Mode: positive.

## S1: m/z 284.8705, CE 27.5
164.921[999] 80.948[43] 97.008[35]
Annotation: Likely inorganic or metal-containing ion. Elutes at 2035 s.

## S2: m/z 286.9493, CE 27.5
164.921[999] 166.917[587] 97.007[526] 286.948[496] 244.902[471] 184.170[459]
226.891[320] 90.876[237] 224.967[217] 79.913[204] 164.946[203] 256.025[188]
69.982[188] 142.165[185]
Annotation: Likely inorganic or metal-containing ion. The spectrum may be mixed. Elutes at 2037 s.

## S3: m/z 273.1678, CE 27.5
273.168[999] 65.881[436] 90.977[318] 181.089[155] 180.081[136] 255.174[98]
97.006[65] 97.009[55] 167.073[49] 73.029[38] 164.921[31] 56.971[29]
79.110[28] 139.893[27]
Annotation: The ion is C12H26NaO5+. This ion alone may not settle the call. The spectrum may be mixed. Elutes at 2038 s.

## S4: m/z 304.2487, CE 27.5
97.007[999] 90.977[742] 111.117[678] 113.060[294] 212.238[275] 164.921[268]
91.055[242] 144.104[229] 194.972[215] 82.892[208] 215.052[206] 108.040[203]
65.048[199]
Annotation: Ion formula probably C16H34NO4+. This spectrum alone may not be enough to confirm it. The spectrum may be mixed. Elutes at 2039 s.

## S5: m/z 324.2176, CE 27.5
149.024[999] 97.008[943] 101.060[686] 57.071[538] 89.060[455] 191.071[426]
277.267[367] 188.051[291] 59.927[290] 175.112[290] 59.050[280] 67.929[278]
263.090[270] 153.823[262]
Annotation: Ion formula probably C18H30NO4+. Elutes at 2040 s.

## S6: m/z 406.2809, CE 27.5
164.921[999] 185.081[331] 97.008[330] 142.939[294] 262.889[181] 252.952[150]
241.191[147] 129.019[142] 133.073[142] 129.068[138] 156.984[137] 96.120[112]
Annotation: Ion formula probably C20H40NO7+. This spectrum alone may not be enough to confirm it. Some main peaks are unassigned, so the spectrum may be mixed. Elutes at 2040 s.

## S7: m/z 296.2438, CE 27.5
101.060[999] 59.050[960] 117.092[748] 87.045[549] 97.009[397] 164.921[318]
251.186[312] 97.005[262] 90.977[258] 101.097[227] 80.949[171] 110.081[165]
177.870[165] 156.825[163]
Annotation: Ion formula probably C14H34NO5+. This spectrum alone may not be enough to confirm it. The spectrum may be mixed. Elutes at 2041 s.
Chance of each structure for C14H30O5 [M+NH4]+: 0.35 1-[2-[2-[2-(2-ethoxyethoxy)ethoxy]ethoxy]ethoxy]butane, CCCCOCCOCCOCCOCCOCC; 0.65 something else
Fragment ions: 59.050 = C3H7O+; 87.045 = C4H7O2+; 101.060 = C5H9O2+; 101.097 = C6H13O+; 117.092 = C6H13O2+; 251.186 = C12H27O5+ (loss of C2H7N)

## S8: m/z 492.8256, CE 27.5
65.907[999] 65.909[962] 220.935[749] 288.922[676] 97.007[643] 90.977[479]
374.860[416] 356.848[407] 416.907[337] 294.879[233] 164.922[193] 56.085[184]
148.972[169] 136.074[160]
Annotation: Likely inorganic or metal-containing ion. Elutes at 2041 s.

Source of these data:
Organism or sample type: Homo sapiens
Mass spectrometer: Thermo Q Exactive Orbitrap
Run details: extract: hexane phase; treatment: adipogenic differentiation cocktail; method: hexane phase; reversed phase C18; positive mode; material: Adipocyte spheroids; time: day 19; strain: TERT-hWA
Data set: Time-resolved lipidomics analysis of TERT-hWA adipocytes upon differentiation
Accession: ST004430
